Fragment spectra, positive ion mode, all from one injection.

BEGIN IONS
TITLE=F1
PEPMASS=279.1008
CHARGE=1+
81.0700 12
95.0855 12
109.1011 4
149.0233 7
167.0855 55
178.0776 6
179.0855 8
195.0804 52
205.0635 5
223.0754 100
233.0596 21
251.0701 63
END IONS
Ion C18H15O3+, likely [M+H]+ of C18H14O3; structure open. Elutes at 305 s.
Assigned peaks: 251.0701 = C16H11O3+; 233.0596 = C16H9O2+; 223.0754 = C15H11O2+; 195.0804 = C14H11O+; 179.0855 = C14H11+; 167.0855 = C13H11+; 149.0233 = C8H5O3+; 81.0700 = C6H9+
Ranked candidates: 2-ethoxy-3-phenylnaphthalene-1,4-dione, CCOC1=C(c2ccccc2)C(=O)c2ccccc2C1=O as [M+H]+ (0.49); 2-ethoxy-6-phenylnaphthalene-1,4-dione, CCOC1=CC(=O)c2cc(-c3ccccc3)ccc2C1=O as [M+H]+ (0.07); ethyl 2-[3-(2-hydroxyphenyl)prop-2-enoyl]benzoate, CCOC(=O)c1ccccc1C(=O)C=Cc1ccccc1O as [M+H-H2O]+ (0.04); CCOC1=C(c2ccccc2)C(=O)C(=O)c2ccccc21 as [M+H]+ (in silico) (0.03); something else (0.37)

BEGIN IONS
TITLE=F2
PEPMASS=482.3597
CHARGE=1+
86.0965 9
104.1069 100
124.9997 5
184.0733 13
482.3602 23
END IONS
Probably LPC O-16:0, C24H52NO6P, as [M+H]+. Elutes at 309 s.
Assigned peaks: 482.3602 = C24H53NO6P+ precursor; 184.0733 = C5H15NO4P+; 124.9997 = C2H6O4P+; 104.1069 = C5H14NO+; 86.0965 = C5H12N+

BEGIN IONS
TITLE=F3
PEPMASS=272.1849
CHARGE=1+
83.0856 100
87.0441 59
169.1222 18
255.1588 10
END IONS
[M+NH4]+ of C14H22O4; best candidate, uncertain: 6-(2-methylprop-2-enoyloxy)hexyl 2-methylprop-2-enoate, C=C(C)C(=O)OCCCCCCOC(=O)C(=C)C. Elutes at 311 s.
Assigned peaks: 255.1588 = C14H23O4+; 169.1222 = C10H17O2+; 87.0441 = C4H7O2+; 83.0856 = C6H11+
Ranked candidates for C14H22O4 [M+NH4]+: 6-(2-methylprop-2-enoyloxy)hexyl 2-methylprop-2-enoate, C=C(C)C(=O)OCCCCCCOC(=O)C(=C)C (0.66); 6-but-2-enoyloxyhexyl but-2-enoate, CC=CC(=O)OCCCCCCOC(=O)C=CC (0.05); something else (0.29)

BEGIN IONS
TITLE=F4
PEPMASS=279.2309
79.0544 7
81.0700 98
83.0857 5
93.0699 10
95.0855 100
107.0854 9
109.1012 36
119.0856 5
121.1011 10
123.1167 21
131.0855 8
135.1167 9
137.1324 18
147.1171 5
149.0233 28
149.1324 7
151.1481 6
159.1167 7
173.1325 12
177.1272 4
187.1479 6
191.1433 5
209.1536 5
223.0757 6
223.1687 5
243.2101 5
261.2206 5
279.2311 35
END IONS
Probably FA 18:3, C18H30O2, as [M+H]+. Elutes at 312 s.
Assigned peaks: 279.2311 = C18H31O2+ precursor; 261.2206 = C18H29O+; 243.2101 = C18H27+; 223.1687 = C14H23O2+; 209.1536 = C13H21O2+; 191.1433 = C13H19O+; 177.1272 = C12H17O+; 151.1481 = C11H19+; 149.1324 = C11H17+; 147.1171 = C11H15+; 137.1324 = C10H17+; 135.1167 = C10H15+; 131.0855 = C10H11+; 123.1167 = C9H15+; 121.1011 = C9H13+; 119.0856 = C9H11+; 109.1012 = C8H13+; 107.0854 = C8H11+; 95.0855 = C7H11+; 93.0699 = C7H9+; 83.0857 = C6H11+; 81.0700 = C6H9+; 79.0544 = C6H7+

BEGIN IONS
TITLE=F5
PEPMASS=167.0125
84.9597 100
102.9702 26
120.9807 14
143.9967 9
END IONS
Reads as inorganic or metal-containing ion. Elutes at 313 s.

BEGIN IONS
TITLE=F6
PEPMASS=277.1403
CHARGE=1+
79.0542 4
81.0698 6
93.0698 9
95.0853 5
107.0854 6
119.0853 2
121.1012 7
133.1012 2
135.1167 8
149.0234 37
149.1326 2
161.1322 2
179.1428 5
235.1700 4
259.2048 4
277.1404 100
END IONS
Ion C14H22NaO4+, likely [M+Na]+ of C14H22O4; structure open. This scan alone may not settle the call. Elutes at 314 s.
Assigned peaks: 277.1404 = C14H22NaO4+ precursor; 179.1428 = C12H19O+; 161.1322 = C12H17+; 149.1326 = C11H17+; 135.1167 = C10H15+; 133.1012 = C10H13+; 121.1012 = C9H13+; 119.0853 = C9H11+; 107.0854 = C8H11+; 95.0853 = C7H11+; 93.0698 = C7H9+; 81.0698 = C6H9+; 79.0542 = C6H7+

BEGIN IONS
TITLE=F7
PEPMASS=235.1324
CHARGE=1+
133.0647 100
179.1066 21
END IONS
Ion C14H19O3+, likely [M+H]+ of C14H18O3; structure open. Elutes at 314 s.
Assigned peaks: 179.1066 = C11H15O2+; 133.0647 = C9H9O+

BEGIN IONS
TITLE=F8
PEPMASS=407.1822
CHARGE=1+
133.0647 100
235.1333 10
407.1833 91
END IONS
Ion C23H28NaO5+, likely [M+Na]+ of C23H28O5; structure open. Another ion of the same compound would help confirm this. Elutes at 314 s.
Assigned peaks: 407.1833 = C23H28NaO5+ precursor; 235.1333 = C14H19O3+; 133.0647 = C9H9O+

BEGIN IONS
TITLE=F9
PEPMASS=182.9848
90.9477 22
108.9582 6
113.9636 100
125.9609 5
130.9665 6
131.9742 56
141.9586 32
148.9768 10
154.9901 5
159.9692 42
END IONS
Reads as iron adduct ion (FeC5H7N2O2+). Elutes at 315 s.

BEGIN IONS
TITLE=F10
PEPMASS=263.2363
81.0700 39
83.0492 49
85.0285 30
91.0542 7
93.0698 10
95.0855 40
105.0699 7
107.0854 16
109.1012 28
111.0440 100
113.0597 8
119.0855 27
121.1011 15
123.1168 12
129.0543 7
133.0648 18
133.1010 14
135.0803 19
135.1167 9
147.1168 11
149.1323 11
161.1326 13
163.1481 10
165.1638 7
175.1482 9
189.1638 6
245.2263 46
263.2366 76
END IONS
The ion is C18H31O+. Elutes at 317 s.
Assigned peaks: 263.2366 = C18H31O+ precursor; 245.2263 = C18H29+; 189.1638 = C14H21+; 175.1482 = C13H19+; 165.1638 = C12H21+; 163.1481 = C12H19+; 161.1326 = C12H17+; 149.1323 = C11H17+; 147.1168 = C11H15+; 135.1167 = C10H15+; 135.0803 = C9H11O+; 133.1010 = C10H13+; 123.1168 = C9H15+; 121.1011 = C9H13+; 119.0855 = C9H11+; 109.1012 = C8H13+; 107.0854 = C8H11+; 105.0699 = C8H9+; 95.0855 = C7H11+; 93.0698 = C7H9+; 91.0542 = C7H7+; 83.0492 = C5H7O+; 81.0700 = C6H9+

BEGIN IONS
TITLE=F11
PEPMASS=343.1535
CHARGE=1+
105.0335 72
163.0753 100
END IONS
[M+H]+ of C20H22O5; a weak lead is Di(propylene glycol) dibenzoate, CC(COCC(C)OC(=O)c1ccccc1)OC(=O)c1ccccc1 or something close to it. Elutes at 319 s.
Assigned peaks: 163.0753 = C10H11O2+; 105.0335 = C7H5O+
Ranked candidates for C20H22O5 [M+H]+: Di(propylene glycol) dibenzoate, CC(COCC(C)OC(=O)c1ccccc1)OC(=O)c1ccccc1 (0.27); 3-(3-benzoyloxypropoxy)propyl benzoate, O=C(OCCCOCCCOC(=O)c1ccccc1)c1ccccc1 (0.17); 2-(2-benzoyloxypropoxy)propyl benzoate, CC(COC(=O)c1ccccc1)OCC(C)OC(=O)c1ccccc1 (0.07); 2-(1-benzoyloxypropan-2-yloxy)propyl benzoate, CC(COC(=O)c1ccccc1)OC(C)COC(=O)c1ccccc1 (0.05); something else (0.44)

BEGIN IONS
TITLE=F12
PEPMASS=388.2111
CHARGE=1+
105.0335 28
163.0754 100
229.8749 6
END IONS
Tentative composition C22H30NO5+. Elutes at 319 s.
Assigned peaks: 163.0754 = C10H11O2+; 105.0335 = C7H5O+

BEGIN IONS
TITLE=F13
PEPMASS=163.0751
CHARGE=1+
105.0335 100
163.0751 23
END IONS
Ion C10H11O2+, likely [M+H]+ of C10H10O2; structure open. Elutes at 323 s.
Assigned peaks: 163.0751 = C10H11O2+ precursor; 105.0335 = C7H5O+
Ranked candidates for C10H10O2 [M+H]+: Allyl benzoate, C=CCOC(=O)c1ccccc1 (0.17); 5-methylidene-4-oxatricyclo[5.2.1.02,6]dec-8-en-3-one, C=C1OC(=O)C2C3C=CC(C3)C12 (0.09); Benzoylacetone, CC(=O)CC(=O)c1ccccc1 (0.09); something else (0.65)

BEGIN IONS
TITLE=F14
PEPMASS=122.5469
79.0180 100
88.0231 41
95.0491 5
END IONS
No annotation. Elutes at 324 s.

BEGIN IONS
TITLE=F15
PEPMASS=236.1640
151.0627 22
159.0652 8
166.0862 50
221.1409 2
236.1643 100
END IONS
[M+H]+ of C14H21NO2; best candidate, uncertain: Padimate A, CCCCCOC(=O)c1ccc(N(C)C)cc1. Elutes at 324 s.
Assigned peaks: 236.1643 = C14H22NO2+ precursor; 166.0862 = C9H12NO2+; 151.0627 = C8H9NO2+•
Ranked candidates for C14H21NO2 [M+H]+: Padimate A, CCCCCOC(=O)c1ccc(N(C)C)cc1 (0.78); 3-methylbutyl 3-(dimethylamino)benzoate, CC(C)CCOC(=O)c1cccc(N(C)C)c1 (0.04); something else (0.18)

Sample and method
Sample origin: Homo sapiens
Mass spectrometer: Q Exactive
Sample: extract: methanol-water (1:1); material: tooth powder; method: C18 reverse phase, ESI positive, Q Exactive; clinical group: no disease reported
Dataset: phase2 1000 teeth
Repository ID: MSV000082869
